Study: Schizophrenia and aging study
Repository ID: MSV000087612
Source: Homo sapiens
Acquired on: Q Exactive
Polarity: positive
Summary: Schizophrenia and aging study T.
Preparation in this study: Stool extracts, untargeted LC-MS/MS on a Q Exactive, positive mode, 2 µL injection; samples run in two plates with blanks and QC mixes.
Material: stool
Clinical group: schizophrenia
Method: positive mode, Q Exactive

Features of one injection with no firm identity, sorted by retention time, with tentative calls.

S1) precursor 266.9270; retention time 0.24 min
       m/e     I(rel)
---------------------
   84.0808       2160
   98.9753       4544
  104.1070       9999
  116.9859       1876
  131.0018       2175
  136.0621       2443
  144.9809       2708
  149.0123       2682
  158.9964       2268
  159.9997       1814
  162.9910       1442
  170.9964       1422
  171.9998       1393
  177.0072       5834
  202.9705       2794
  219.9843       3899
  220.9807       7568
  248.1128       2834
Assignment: Not annotated.

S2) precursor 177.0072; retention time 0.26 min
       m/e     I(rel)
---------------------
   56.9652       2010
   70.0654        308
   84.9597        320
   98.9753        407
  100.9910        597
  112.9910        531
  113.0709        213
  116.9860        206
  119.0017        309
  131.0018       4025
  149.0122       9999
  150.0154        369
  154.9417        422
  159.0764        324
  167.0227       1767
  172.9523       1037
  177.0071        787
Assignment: Probably not a sample metabolite as such: calcium adduct ion, CaC4H9O5+.

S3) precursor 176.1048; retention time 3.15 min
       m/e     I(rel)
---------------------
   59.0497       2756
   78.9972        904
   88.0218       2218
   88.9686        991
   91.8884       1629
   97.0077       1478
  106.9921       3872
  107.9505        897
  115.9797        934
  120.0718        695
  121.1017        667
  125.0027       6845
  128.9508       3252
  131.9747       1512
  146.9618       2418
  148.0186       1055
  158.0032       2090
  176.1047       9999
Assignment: Ion formula probably C9H15NNaO+. This ion alone may not settle the call. Some main peaks are unassigned, so the spectrum may be mixed.

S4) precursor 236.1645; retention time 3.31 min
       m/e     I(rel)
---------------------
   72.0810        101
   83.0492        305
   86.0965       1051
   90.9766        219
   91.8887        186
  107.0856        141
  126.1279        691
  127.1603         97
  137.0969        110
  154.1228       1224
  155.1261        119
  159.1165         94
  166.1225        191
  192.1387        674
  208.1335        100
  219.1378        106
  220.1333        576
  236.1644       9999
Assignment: Likely formula C14H21NO2 ([M+H]+, ion C14H22NO2+).
Fragment ions: 72.0810 C4H10N+; 83.0492 C5H7O+; 86.0965 C5H12N+; 107.0856 C8H11+; 126.1279 C8H16N+; 137.0969 C9H13O+ loss of C5H9NO; 154.1228 C9H16NO+ loss of C5H6O; 159.1165 C12H15+ loss of C2H7NO2; 166.1225 C10H16NO+ loss of C4H6O; 192.1387 C12H18NO+ loss of C2H4O; 208.1335 C12H18NO2+ loss of C2H4; 219.1378 C14H19O2+ loss of NH3; 220.1333 C13H18NO2+ loss of CH4; 236.1644 C14H22NO2+ (precursor)

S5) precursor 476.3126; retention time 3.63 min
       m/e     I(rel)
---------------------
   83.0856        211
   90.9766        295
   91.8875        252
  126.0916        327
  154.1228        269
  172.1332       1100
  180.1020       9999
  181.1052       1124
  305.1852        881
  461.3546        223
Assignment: Ion formula probably C26H42N3O5+.
Fragment ions: 172.1332 C9H18NO2+; 180.1020 C10H14NO2+

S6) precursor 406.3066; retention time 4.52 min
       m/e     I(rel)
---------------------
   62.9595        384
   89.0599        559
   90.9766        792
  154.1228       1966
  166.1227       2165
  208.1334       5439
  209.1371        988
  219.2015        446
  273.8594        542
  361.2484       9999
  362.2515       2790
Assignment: Ion formula probably C23H40N3O3+.
Fragment ions: 154.1228 C9H16NO+; 166.1227 C10H16NO+; 208.1334 C12H18NO2+; 361.2484 C21H33N2O3+ loss of C2H7N

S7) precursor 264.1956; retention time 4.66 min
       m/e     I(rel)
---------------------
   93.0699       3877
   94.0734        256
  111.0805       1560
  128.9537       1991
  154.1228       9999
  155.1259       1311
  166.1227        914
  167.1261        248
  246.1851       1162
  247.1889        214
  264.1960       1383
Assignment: Likely formula C16H25NO2 ([M+H]+, ion C16H26NO2+).
Fragment ions: 93.0699 C7H9+; 111.0805 C7H11O+; 154.1228 C9H16NO+; 166.1227 C10H16NO+ loss of C6H10O; 246.1851 C16H24NO+ loss of H2O; 264.1960 C16H26NO2+ (precursor)
